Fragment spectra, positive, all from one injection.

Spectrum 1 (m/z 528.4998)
57.071; 74 (C4H9+) / 71.086; 96 (C5H11+) / 80.948; 87 / 82.945; 14 / 85.102; 100 (C6H13+) / 89.060; 50 / 90.977; 49 / 96.922; 8 / 98.107; 11 / 99.117; 11 (C7H15+) / 101.060; 33 (C5H9O2+) / 102.092; 14 / 105.070; 9 (C8H9+) / 107.967; 11 / 111.044; 35 (C6H7O2+) / 113.132; 10 (C8H17+) / 129.055; 80 (C6H9O3+) / 133.086; 26 / 145.097; 10 / 147.065; 64 (C6H11O4+) / 164.920; 8 / 183.175; 6 (C12H23O+) / 224.939; 8 / 232.928; 30 / 250.939; 30 / 282.905; 7 / 324.894; 24 / 366.300; 8
Identity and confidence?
Tentative composition C32H66NO4+. This ion alone may not settle the call. Retention time: 4.0 min.

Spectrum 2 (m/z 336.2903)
69.071; 10 (C5H9+) / 71.086; 28 (C5H11+) / 81.071; 19 (C6H9+) / 83.086; 14 (C6H11+) / 90.977; 49 / 95.086; 24 (C7H11+) / 97.102; 15 (C7H13+) / 99.081; 39 (C6H11O+) / 107.086; 11 (C8H11+) / 109.102; 24 (C8H13+) / 121.102; 13 (C9H13+) / 123.117; 10 / 128.107; 11 (C7H14NO+) / 135.117; 14 (C10H15+) / 142.123; 11 (C8H16NO+ loss of C13H22O) / 149.023; 13 / 149.133; 12 (C11H17+ loss of C10H21NO2) / 156.138; 10 (C9H18NO+ loss of C12H20O) / 165.128; 22 (C11H17O+ loss of C10H21NO) / 168.138; 10 (C10H18NO+ loss of C11H20O) / 175.148; 19 (C13H19+ loss of C8H19NO2) / 182.154; 10 (C11H20NO+ loss of C10H18O) / 193.159; 11 (C13H21O+ loss of C8H17NO) / 212.164; 12 (C12H22NO2+ loss of C9H16) / 238.217; 53 (C15H28NO+ loss of C6H10O) / 291.232; 100 (C19H31O2+ loss of C2H7N) / 292.235; 16 / 336.290; 25 (precursor)
Which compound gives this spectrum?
Likely formula C21H37NO2 ([M+H]+, ion C21H38NO2+). Retention time: 4.0 min.

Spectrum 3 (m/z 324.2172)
57.071; 14 (C4H9+) / 62.061; 100 / 64.978; 49 / 67.055; 11 (C5H7+) / 69.050; 13 / 69.071; 18 (C5H9+) / 72.082; 10 / 80.949; 68 / 81.070; 22 (C6H9+) / 83.086; 20 (C6H11+) / 90.977; 20 / 93.070; 10 (C7H9+) / 95.086; 38 (C7H11+) / 97.102; 14 (C7H13+) / 109.102; 28 (C8H13+) / 111.117; 6 (C8H15+) / 121.101; 13 (C9H13+) / 123.117; 20 / 133.102; 8 (C10H13+ loss of C8H17NO4) / 135.117; 11 (C10H15+ loss of C8H15NO4) / 149.023; 62 (C8H5O3+ loss of C10H25NO) / 149.132; 10 (C11H17+ loss of C7H13NO4) / 232.929; 28 / 250.939; 28 / 252.948; 12 / 256.905; 16 / 274.913; 13 / 306.279; 9
What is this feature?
Tentative composition C18H30NO4+. A better scan would help confirm this. Retention time: 4.1 min.

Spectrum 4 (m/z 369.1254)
90.977; 6 / 107.967; 6 / 232.928; 12 / 250.939; 13 / 327.078; 100 (C18H16O4P+ loss of C3H6) / 328.081; 17
What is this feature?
[M+H]+ of C21H21O4P; probably 2-Isopropylphenyl diphenyl phosphate, CC(C)c1ccccc1OP(=O)(Oc1ccccc1)Oc1ccccc1 or a near isomer. Retention time: 4.1 min.
Ranked candidates for C21H21O4P [M+H]+: 2-Isopropylphenyl diphenyl phosphate, CC(C)c1ccccc1OP(=O)(Oc1ccccc1)Oc1ccccc1: 0.26; diphenyl (4-propan-2-ylphenyl) phosphate, CC(C)c1ccc(OP(=O)(Oc2ccccc2)Oc2ccccc2)cc1: 0.09; not listed: 0.65

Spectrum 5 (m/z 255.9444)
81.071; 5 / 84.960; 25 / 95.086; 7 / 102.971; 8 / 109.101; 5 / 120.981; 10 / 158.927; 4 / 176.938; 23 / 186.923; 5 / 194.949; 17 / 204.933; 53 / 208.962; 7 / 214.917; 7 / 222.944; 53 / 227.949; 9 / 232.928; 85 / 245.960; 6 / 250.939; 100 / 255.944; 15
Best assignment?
Likely inorganic or metal-containing ion. Retention time: 4.1 min.

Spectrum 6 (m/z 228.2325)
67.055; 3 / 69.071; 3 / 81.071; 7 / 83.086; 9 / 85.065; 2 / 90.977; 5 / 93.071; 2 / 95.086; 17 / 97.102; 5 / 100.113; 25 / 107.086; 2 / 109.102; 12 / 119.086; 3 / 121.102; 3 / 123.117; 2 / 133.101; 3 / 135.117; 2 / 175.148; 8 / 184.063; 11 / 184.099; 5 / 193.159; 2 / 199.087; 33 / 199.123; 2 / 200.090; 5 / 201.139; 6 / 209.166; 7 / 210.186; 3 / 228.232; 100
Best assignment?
Tentative composition C14H30NO+. This spectrum alone may not be enough to confirm it. Retention time: 4.0 min.

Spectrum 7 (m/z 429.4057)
57.071; 12 (C4H9+) / 71.086; 14 (C5H11+) / 80.949; 38 / 81.071; 23 (C6H9+) / 83.086; 35 (C6H11+) / 85.065; 27 (C5H9O+) / 89.060; 18 / 91.058; 20 / 95.086; 26 (C7H11+) / 97.102; 32 (C7H13+) / 100.076; 12 (C5H10NO+) / 109.102; 24 (C8H13+) / 111.117; 26 (C8H15+) / 114.092; 12 (C6H12NO+) / 116.071; 29 (C5H10NO2+) / 121.101; 20 (C9H13+) / 123.117; 17 / 135.117; 22 (C10H15+) / 149.132; 18 (C11H17+) / 151.075; 19 (C9H11O2+) / 167.055; 13 / 232.928; 15 / 250.939; 15 / 303.305; 46 (C22H39+ loss of C3H14N2O3) / 321.315; 53 (C22H41O+ loss of C3H12N2O2) / 338.342; 100 (C22H44NO+ loss of C3H9NO2) / 339.346; 16 / 359.028; 13
Identity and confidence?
Tentative composition C25H53N2O3+. Retention time: 4.1 min.

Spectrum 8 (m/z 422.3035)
57.071; 16 (C4H9+) / 64.978; 9 (C2H2K+) / 69.071; 7 (C5H9+) / 71.086; 18 (C5H11+) / 80.949; 34 / 81.071; 10 (C6H9+) / 82.946; 8 / 87.045; 7 (C4H7O2+) / 89.060; 89 / 90.977; 100 / 95.086; 20 (C7H11+) / 98.106; 18 / 107.967; 9 / 109.102; 8 (C8H13+) / 133.086; 48 / 155.010; 10 (C5H8KO3+) / 165.091; 47 (C10H13O2+) / 171.138; 18 (C10H19O2+) / 172.141; 9 / 206.929; 8 / 224.939; 27 / 232.928; 23 / 244.902; 6 / 250.938; 25 / 255.231; 6 / 258.939; 7 / 352.835; 18 / 394.295; 7
Identity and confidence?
Tentative composition C23H45KNO3+. This ion alone may not settle the call. Retention time: 4.1 min.

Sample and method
Organism: Mus musculus
Mass spectrometer: Q Exactive Plus
Sample metadata: material: cells; strain: Neuro-2a; treatment: imidacloprid
Title: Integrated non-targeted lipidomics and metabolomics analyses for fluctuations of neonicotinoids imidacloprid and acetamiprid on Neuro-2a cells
